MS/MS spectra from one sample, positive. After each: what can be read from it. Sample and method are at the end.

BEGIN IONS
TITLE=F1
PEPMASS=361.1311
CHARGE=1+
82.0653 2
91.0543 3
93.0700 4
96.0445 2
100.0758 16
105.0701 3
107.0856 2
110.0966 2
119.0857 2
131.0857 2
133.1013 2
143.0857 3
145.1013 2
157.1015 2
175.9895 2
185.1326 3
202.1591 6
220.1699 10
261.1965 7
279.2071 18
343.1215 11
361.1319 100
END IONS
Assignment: Mass differences fit H2O to 343.1215. Small ions: 157.1015 C12H13+, 145.1013 C11H13+, 143.0857 C11H11+, 133.1013 C10H13+, 131.0857 C10H11+, 119.0857 C9H11+, 110.0966 C7H12N+, 107.0856 C8H11+, 105.0701 C8H9+, 100.0758 C5H10NO+, 96.0445 C5H6NO+, 93.0700 C7H9+, 91.0543 C7H7+, 82.0653 C5H8N+. No formula scored well. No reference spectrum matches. tR 4.1 min.

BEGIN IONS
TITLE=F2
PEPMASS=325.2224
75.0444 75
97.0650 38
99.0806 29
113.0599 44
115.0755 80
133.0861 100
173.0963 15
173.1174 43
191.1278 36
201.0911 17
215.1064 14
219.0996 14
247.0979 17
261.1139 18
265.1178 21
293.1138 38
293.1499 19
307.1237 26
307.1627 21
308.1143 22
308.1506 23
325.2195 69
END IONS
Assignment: Small ions: 133.0861 C6H13O3+, 115.0755 C6H11O2+, 113.0599 C6H9O2+, 99.0806 C6H11O+, 97.0650 C6H9O+, 75.0444 C3H7O2+. Candidate ion formulas, none certain: C15H33O7+ 0.47. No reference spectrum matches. tR 4.2 min.

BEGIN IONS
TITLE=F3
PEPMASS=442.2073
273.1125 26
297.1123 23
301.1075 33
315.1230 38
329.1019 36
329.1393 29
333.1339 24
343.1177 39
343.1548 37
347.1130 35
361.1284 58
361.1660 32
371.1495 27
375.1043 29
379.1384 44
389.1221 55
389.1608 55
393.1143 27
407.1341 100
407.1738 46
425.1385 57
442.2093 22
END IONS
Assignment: Likely formula C21H28O9 ([M+NH4]+, ion C21H32NO9+). Confidence 0.92. tR 4.3 min.
Annotated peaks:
  442.2093: C21H32NO9+ (precursor)
  389.1608: C21H25O7+ loss of 2 H2O + NH3
  379.1384: C19H23O8+ loss of C2H9NO
  371.1495: C21H23O6+ loss of H9NO3
  361.1660: C20H25O6+ loss of CH7NO3
  361.1284: C19H21O7+ loss of C2H11NO2
  347.1130: C18H19O7+ loss of C3H13NO2
  343.1548: C20H23O5+ loss of CH9NO4
  343.1177: C19H19O6+ loss of C2H13NO3
  333.1339: C18H21O6+
  329.1393: C19H21O5+
  329.1019: C18H17O6+
  315.1230: C18H19O5+
  297.1123: C18H17O4+

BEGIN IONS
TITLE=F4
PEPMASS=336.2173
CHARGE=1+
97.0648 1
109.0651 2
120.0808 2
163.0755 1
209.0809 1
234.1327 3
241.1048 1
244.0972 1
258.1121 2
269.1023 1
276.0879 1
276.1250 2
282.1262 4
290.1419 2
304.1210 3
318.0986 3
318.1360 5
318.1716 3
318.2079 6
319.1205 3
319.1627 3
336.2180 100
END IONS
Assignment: Likely formula C19H29NO4 ([M+H]+, ion C19H30NO4+). tR 4.4 min.

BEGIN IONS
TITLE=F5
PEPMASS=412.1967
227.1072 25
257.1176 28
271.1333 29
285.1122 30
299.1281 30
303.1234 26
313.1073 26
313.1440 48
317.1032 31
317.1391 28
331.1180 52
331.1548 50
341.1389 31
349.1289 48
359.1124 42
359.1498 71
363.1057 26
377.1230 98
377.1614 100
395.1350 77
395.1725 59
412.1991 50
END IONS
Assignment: Likely formula C20H26O8 ([M+NH4]+, ion C20H30NO8+). Confidence 0.97. tR 4.4 min.
Annotated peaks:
  412.1991: C20H30NO8+ (precursor)
  359.1498: C20H23O6+ loss of 2 H2O + NH3
  349.1289: C18H21O7+ loss of C2H9NO
  341.1389: C20H21O5+ loss of H9NO3
  331.1548: C19H23O5+ loss of CH7NO3
  331.1180: C18H19O6+ loss of C2H11NO2
  317.1391: C18H21O5+ loss of C2H9NO3
  317.1032: C17H17O6+ loss of C3H13NO2
  313.1440: C19H21O4+ loss of CH9NO4
  313.1073: C18H17O5+ loss of C2H13NO3
  303.1234: C17H19O5+
  299.1281: C18H19O4+
  285.1122: C17H17O4+
  271.1333: C17H19O3+

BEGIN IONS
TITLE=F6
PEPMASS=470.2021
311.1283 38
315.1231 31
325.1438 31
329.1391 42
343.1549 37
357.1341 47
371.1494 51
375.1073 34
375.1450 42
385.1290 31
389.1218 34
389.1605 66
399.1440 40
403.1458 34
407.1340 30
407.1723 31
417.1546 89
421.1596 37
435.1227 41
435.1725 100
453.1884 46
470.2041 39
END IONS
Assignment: Likely formula C22H28O10 ([M+NH4]+, ion C22H32NO10+). Confidence 0.92. tR 4.7 min.
Annotated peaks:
  470.2041: C22H32NO10+ (precursor)
  417.1546: C22H25O8+ loss of 2 H2O + NH3
  407.1340: C20H23O9+ loss of C2H9NO
  399.1440: C22H23O7+ loss of H9NO3
  389.1605: C21H25O7+ loss of CH7NO3
  385.1290: C21H21O7+ loss of CH11NO3
  375.1450: C20H23O7+ loss of C2H9NO3
  375.1073: C19H19O8+ loss of C3H13NO2
  371.1494: C21H23O6+ loss of CH9NO4
  357.1341: C20H21O6+
  343.1549: C20H23O5+
  329.1391: C19H21O5+
  325.1438: C20H21O4+
  311.1283: C19H19O4+

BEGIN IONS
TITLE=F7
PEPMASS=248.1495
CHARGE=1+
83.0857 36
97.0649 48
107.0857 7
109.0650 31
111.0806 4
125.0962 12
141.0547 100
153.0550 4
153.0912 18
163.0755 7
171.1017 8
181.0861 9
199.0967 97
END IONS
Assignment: Likely formula C11H18O5 ([M+NH4]+, ion C11H22NO5+). Confidence 0.99. tR 4.7 min.
Annotated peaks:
  199.0967: C10H15O4+ loss of CH7NO
  181.0861: C10H13O3+ loss of CH9NO2
  171.1017: C9H15O3+ loss of C2H7NO2
  163.0755: C10H11O2+ loss of CH11NO3
  153.0912: C9H13O2+ loss of C2H9NO3
  125.0962: C8H13O+
  111.0806: C7H11O+
  109.0650: C7H9O+
  107.0857: C8H11+
  97.0649: C6H9O+
  83.0857: C6H11+

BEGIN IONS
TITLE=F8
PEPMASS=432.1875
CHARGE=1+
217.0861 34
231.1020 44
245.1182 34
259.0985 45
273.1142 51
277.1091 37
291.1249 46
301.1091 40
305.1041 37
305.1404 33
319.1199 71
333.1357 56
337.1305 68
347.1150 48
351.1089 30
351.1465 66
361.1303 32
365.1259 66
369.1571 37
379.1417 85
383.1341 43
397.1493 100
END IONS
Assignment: Ion formula probably C19H30NO10+. Another ion of the same compound would help confirm this. tR 4.7 min.

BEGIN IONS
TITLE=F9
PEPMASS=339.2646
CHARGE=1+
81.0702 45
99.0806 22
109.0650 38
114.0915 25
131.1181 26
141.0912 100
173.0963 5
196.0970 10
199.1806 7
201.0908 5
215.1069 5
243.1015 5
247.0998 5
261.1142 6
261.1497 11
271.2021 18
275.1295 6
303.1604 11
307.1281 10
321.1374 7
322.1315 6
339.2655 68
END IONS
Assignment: Ion formula probably C19H35N2O3+. Confidence 0.72. tR 4.8 min.
Annotated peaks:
  339.2655: C19H35N2O3+ (precursor)
  271.2021: C14H27N2O3+ loss of C5H8
  199.1806: C11H23N2O+
  196.0970: C10H14NO3+
  173.0963: C12H13O+
  141.0912: C8H13O2+
  131.1181: C6H15N2O+
  114.0915: C6H12NO+
  109.0650: C7H9O+
  99.0806: C6H11O+
  81.0702: C6H9+

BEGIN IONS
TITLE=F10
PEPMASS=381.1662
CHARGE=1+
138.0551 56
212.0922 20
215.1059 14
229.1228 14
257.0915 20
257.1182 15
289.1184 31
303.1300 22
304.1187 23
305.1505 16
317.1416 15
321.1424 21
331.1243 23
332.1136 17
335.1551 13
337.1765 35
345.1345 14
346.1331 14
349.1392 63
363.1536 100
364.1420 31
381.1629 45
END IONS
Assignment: The ion is C18H25N2O7+. A better scan would help confirm this. tR 4.9 min.

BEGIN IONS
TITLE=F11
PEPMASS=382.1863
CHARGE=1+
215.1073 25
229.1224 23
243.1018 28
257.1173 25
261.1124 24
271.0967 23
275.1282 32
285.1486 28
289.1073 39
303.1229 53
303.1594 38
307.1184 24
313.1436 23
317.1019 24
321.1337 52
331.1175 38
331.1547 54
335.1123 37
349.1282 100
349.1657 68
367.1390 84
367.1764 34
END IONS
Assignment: Ion formula probably C19H28NO7+. Confidence 0.85. tR 5.0 min.
Annotated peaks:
  321.1337: C17H21O6+ loss of C2H7NO
  307.1184: C16H19O6+ loss of C3H9NO
  303.1594: C18H23O4+ loss of CH5NO3
  303.1229: C17H19O5+ loss of C2H9NO2
  289.1073: C16H17O5+ loss of C3H11NO2
  285.1486: C18H21O3+ loss of CH7NO4
  275.1282: C16H19O4+
  271.0967: C16H15O4+
  261.1124: C15H17O4+
  257.1173: C16H17O3+
  229.1224: C15H17O2+
  215.1073: C14H15O2+

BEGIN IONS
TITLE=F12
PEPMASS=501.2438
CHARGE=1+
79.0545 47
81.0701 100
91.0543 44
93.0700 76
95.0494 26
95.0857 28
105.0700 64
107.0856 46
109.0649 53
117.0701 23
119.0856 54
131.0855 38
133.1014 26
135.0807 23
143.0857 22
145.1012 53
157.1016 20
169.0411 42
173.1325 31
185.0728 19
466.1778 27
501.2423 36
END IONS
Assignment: Small ions: 173.1325 C13H17+, 157.1016 C12H13+, 145.1012 C11H13+, 143.0857 C11H11+, 135.0807 C9H11O+, 133.1014 C10H13+, 131.0855 C10H11+, 119.0856 C9H11+, 117.0701 C9H9+, 109.0649 C7H9O+, 107.0856 C8H11+, 105.0700 C8H9+, 95.0857 C7H11+, 95.0494 C6H7O+, 93.0700 C7H9+, 91.0543 C7H7+, 81.0701 C6H9+, 79.0545 C6H7+. Candidate ion formulas, none certain: C23H37N2O10+ 0.18. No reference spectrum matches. tR 5.1 min.

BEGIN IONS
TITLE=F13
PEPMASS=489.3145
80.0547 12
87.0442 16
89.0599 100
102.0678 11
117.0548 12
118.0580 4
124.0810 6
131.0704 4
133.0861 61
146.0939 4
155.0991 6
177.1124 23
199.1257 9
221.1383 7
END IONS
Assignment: Small ions: 133.0861 C6H13O3+, 117.0548 C5H9O3+, 89.0599 C4H9O2+, 87.0442 C4H7O2+. No formula scored well. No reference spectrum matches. tR 5.3 min.

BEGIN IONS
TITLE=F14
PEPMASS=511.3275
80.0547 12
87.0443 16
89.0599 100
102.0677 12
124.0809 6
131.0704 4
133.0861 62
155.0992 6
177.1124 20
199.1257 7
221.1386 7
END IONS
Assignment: Small ions: 133.0861 C6H13O3+, 89.0599 C4H9O2+, 87.0443 C4H7O2+. Candidate ion formulas, none certain: C28H47O8+ 0.46. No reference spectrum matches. tR 5.4 min.

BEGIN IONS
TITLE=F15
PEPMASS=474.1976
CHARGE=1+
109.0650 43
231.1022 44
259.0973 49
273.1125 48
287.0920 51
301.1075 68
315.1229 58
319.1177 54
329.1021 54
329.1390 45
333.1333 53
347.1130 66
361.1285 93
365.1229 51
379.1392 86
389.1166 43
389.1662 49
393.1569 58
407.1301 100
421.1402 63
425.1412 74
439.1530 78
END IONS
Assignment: Likely formula C21H28O11 ([M+NH4]+, ion C21H32NO11+). Confidence 0.90. tR 5.6 min.
Annotated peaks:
  379.1392: C19H23O8+ loss of C2H9NO3
  365.1229: C18H21O8+
  361.1285: C19H21O7+
  347.1130: C18H19O7+
  333.1333: C18H21O6+
  329.1390: C19H21O5+
  329.1021: C18H17O6+
  315.1229: C18H19O5+
  259.0973: C15H15O4+
  231.1022: C14H15O3+
  109.0650: C7H9O+

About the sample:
Source given for the study: Ocean Environmental Samples
MS platform: Q Exactive
Method: Q Exactive
Setting: ocean, CCE P2107 cruise
Study: 220420 CCEP2107JA EnvMetabOrbi
